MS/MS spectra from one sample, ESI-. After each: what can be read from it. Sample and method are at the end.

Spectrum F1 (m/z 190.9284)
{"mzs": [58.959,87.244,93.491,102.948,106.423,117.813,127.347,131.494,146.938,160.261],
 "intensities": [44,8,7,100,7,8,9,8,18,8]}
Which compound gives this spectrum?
Reads as inorganic or metal-containing ion. RT = 356 s Collision energy 35.

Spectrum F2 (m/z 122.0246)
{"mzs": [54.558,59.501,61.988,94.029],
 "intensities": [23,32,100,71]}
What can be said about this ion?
Tentative composition C6H4NO2-. Much of the strong signal is not assigned to this ion. RT = 357 s Collision energy 35.

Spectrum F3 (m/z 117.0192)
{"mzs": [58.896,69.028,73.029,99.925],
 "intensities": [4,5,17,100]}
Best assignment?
Reads as inorganic or metal-containing ion. The spectrum may be mixed. RT = 355 s Collision energy 35.

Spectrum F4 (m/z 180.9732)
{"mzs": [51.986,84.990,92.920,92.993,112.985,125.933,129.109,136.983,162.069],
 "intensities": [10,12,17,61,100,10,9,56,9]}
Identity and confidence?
Reads as inorganic or metal-containing ion. RT = 358 s Collision energy 35.

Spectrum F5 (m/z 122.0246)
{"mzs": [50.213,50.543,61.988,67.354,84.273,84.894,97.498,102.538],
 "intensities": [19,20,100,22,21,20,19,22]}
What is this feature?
Tentative composition C6H4NO2-. This scan alone may not settle the call. Much of the strong signal is not assigned to this ion. RT = 351 s Collision energy 35.

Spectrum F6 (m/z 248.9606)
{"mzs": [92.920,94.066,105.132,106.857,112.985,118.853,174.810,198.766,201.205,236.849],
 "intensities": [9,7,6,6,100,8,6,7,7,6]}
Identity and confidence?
Reads as inorganic or metal-containing ion. RT = 358 s Collision energy 35.

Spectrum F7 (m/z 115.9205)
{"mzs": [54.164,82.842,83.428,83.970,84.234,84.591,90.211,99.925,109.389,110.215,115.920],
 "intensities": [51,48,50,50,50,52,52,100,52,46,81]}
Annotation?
Reads as inorganic or metal-containing ion. This scan alone may not settle the call. RT = 353 s Collision energy 35.

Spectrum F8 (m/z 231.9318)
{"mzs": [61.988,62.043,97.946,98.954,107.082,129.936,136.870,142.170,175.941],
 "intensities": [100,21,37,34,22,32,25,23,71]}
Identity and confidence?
Reads as inorganic or metal-containing ion. RT = 356 s Collision energy 35.

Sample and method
Species: Vibrio cholerae
Instrument: Thermo Fusion Orbitrap
Strain: N16961 background
Method: rp neg
Material: bacterial cells
Sample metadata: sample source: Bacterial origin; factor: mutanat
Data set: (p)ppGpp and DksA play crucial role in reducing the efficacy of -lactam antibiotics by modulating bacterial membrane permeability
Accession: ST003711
